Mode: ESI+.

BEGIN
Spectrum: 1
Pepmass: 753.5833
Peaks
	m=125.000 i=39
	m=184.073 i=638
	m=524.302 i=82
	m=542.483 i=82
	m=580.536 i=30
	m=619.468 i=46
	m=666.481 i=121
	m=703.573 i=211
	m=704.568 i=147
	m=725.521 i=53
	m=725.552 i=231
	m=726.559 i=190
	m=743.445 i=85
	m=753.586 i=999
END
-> Likely formula C43H81N2O6P ([M+H]+, ion C43H82N2O6P+). This scan alone may not settle the call. (p = 0.73). tR 5.8 min.
Peak formulas, by exact mass: 125.000: C2H6O4P+ | 184.073: C5H15NO4P+ | 666.481: C38H69NO6P+ (loss of C5H13N) | 703.573: C39H80N2O6P+ (loss of C4H2) | 753.586: C43H82N2O6P+ (precursor)

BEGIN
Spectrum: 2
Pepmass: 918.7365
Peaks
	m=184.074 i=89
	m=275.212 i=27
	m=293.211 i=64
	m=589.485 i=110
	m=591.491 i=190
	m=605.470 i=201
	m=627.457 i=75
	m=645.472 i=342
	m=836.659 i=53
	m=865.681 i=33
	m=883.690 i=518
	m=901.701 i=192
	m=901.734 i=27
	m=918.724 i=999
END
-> Best ion formula, uncertain: C55H100NO9+. This scan alone may not settle the call. tR 7.7 min.

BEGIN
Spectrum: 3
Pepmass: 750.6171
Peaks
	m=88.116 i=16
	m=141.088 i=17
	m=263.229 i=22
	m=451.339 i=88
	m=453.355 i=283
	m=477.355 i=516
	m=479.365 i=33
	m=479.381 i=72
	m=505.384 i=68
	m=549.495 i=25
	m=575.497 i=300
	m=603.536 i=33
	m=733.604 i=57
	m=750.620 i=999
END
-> Best ion formula, uncertain: C45H84NO7+. tR 8.0 min.
Peak formulas, by exact mass: 451.339: C27H47O5+ | 453.355: C27H49O5+ | 477.355: C29H49O5+ | 505.384: C31H53O5+ | 750.620: C45H84NO7+ (precursor)

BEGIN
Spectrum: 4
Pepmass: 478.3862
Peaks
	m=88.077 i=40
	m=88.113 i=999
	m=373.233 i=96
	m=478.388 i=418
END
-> Best ion formula, uncertain: C29H52NO4+. Class: Steroids and steroid derivatives. (p = 0.84). tR 8.5 min.
Peak formulas, by exact mass: 88.113: C5H14N+ | 478.388: C29H52NO4+ (precursor)

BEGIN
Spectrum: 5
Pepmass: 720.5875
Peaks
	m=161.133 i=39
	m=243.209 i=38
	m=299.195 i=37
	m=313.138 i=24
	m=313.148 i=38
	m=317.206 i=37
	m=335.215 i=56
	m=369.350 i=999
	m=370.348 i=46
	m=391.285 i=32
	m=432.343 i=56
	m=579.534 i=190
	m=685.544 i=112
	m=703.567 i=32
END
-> [M+NH4]+ of C47H74O4; a weak lead is CCCCCC(O)C=CC1C(=O)C=CC1CC=CCCCC(=O)OC1CCC2(C)C(=CCC3C2CCC2(C)C(C(C)CCCC(C)C)CCC32)C1 or something close to it. Class: Steroids and steroid derivatives. (p = 0.52). tR 8.6 min.
Peak formulas, by exact mass: 369.350: C27H45+ | 370.348: C26H44N+ | 432.343: C27H46NO3+ | 579.534: C37H71O4+ (loss of C10H7N)
Ranked candidates for C47H74O4 [M+NH4]+: CCCCCC(O)C=CC1C(=O)C=CC1CC=CCCCC(=O)OC1CCC2(C)C(=CCC3C2CCC2(C)C(C(C)CCCC(C)C)CCC32)C1 (0.40) | not listed (0.60)

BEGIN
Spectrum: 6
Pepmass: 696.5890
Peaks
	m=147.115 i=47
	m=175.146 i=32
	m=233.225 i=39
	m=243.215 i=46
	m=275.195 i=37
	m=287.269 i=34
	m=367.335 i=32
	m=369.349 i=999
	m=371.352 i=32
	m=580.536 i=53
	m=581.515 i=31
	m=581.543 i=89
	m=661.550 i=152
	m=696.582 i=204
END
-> Likely formula C45H74O4 ([M+NH4]+, ion C45H78NO4+). (p = 0.94). tR 8.6 min.
Peak formulas, by exact mass: 369.349: C27H45+ | 661.550: C45H73O3+ (loss of H2O + NH3)

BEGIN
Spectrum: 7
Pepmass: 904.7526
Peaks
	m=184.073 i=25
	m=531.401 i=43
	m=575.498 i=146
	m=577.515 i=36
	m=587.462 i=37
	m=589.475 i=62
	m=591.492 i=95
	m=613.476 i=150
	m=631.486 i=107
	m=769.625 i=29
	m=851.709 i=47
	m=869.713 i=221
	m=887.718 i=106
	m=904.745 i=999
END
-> No confident formula. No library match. tR 8.6 min.

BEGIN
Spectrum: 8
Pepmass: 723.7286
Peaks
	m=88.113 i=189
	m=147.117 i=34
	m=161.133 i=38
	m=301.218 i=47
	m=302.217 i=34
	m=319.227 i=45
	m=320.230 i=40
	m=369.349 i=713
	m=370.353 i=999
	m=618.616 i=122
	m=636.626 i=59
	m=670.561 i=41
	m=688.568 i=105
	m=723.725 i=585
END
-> Formula candidates: C46H95N2O3+ (59% of fragment height). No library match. tR 8.7 min.

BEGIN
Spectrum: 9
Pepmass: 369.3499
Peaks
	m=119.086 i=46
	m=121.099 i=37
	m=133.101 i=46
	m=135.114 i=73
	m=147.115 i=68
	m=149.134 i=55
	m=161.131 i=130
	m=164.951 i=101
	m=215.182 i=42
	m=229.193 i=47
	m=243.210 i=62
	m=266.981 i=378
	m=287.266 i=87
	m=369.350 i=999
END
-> Best ion formula, uncertain: C27H45+. This scan alone may not settle the call. tR 9.2 min.

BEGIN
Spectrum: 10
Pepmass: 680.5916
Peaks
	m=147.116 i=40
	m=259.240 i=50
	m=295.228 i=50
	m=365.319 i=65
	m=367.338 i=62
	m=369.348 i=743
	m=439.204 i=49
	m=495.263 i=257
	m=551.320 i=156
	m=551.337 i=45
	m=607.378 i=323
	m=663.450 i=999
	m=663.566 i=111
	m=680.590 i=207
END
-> Composition C45H78NO3+; not identified further. This scan alone may not settle the call. Some main peaks are unassigned, so the spectrum may be mixed. tR 9.7 min.

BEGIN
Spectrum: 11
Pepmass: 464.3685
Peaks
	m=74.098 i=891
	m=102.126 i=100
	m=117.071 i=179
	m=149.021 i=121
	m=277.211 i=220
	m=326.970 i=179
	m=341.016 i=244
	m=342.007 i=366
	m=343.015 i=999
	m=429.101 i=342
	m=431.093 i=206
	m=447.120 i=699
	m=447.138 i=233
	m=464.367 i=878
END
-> By mass alone: 117.071 C9H9+. No confident formula. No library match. tR 11.3 min.

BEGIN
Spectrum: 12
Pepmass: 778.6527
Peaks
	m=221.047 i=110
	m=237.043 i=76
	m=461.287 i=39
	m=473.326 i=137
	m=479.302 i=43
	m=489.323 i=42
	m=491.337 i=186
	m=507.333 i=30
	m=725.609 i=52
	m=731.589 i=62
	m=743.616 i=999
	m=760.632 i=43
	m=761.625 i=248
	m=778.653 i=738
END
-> Mass differences fit NH3 to 761.625, H2O + NH3 to 743.616. No confident formula. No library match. tR 15.3 min.

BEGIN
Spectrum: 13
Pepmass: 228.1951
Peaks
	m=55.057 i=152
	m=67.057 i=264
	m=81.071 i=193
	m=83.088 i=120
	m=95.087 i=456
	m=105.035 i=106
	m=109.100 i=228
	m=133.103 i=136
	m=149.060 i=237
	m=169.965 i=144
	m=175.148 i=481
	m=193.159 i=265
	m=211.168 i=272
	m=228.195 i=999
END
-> Composition C13H26NO2+; not identified further. This scan alone may not settle the call. tR 18.0 min.

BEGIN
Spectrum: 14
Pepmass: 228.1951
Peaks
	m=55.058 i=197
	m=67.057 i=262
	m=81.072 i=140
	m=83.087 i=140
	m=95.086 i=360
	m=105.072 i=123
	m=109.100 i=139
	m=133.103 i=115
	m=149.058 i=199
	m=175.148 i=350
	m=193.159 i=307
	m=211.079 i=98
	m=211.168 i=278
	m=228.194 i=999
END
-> Mass differences fit H2O + NH3 to 193.159. Formula candidates: C13H26NO2+ (50% of fragment height). If right, neutral C13H25NO2, [M+H]+. If C13H26NO2+: assigned ions: 211.168 C13H23O2+, 193.159 C13H21O+, 175.148 C13H19+, 109.100 C8H13+, 95.086 C7H11+, 83.087 C6H11+. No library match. tR 18.1 min.

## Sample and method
Sample origin: Homo sapiens
Study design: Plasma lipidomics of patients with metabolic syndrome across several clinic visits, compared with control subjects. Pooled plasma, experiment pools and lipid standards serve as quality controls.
This injection: clinical group: metabolic syndrome; time: visit 1; material: plasma
Data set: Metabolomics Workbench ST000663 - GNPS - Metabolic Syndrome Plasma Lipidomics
Tags: Metabolomics Workbench, ST000663, MS analysis
MassIVE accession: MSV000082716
